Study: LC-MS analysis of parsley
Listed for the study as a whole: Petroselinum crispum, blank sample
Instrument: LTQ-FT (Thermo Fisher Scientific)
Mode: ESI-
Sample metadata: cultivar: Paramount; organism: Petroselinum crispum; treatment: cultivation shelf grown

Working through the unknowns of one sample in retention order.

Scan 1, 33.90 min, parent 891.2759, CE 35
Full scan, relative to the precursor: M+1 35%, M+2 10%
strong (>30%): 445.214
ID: Best ion formula, uncertain: C38H51O24-. This scan alone may not settle the call.

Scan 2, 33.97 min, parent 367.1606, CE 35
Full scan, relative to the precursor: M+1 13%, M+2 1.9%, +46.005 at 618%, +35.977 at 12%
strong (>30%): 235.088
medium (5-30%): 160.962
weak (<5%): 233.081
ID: The ion is C15H27O10-. This scan alone may not settle the call. Much of the strong signal is not assigned to this ion.

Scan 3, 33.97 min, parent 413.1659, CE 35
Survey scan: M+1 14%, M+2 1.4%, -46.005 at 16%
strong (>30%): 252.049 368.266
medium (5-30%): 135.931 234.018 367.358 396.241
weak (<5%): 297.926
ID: Best ion formula, uncertain: C16H29O12-. Another ion of the same compound would help confirm this. Much of the strong signal is not assigned to this ion.

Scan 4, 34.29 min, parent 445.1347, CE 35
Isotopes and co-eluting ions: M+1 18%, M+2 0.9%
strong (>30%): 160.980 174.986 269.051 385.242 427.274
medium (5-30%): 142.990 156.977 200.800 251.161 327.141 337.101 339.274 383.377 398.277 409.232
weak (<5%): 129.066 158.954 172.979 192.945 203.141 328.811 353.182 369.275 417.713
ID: The ion is C19H25O12-. This scan alone may not settle the call. Much of the strong signal is not assigned to this ion.

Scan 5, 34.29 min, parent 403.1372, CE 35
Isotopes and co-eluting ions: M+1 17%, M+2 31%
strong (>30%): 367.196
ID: The ion is C15H28ClO10-. Another ion of the same compound would help confirm this. Much of the strong signal is not assigned to this ion.

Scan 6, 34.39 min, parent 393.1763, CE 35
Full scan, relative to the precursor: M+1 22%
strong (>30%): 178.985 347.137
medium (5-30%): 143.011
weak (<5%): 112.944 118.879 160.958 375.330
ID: The ion is C17H29O10-. This scan alone may not settle the call.

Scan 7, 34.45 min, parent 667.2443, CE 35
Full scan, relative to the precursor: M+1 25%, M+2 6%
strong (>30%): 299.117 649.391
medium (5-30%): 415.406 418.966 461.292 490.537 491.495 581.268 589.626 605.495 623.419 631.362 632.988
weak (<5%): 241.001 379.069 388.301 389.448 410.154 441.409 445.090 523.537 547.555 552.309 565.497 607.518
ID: Best ion formula, uncertain: C28H43O18-. Much of the strong signal is not assigned to this ion.

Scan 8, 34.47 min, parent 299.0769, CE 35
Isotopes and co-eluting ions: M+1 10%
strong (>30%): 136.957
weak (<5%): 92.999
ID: Best ion formula, uncertain: C13H15O8-. Possibly formed in the source. Much of the strong signal is not assigned to this ion.
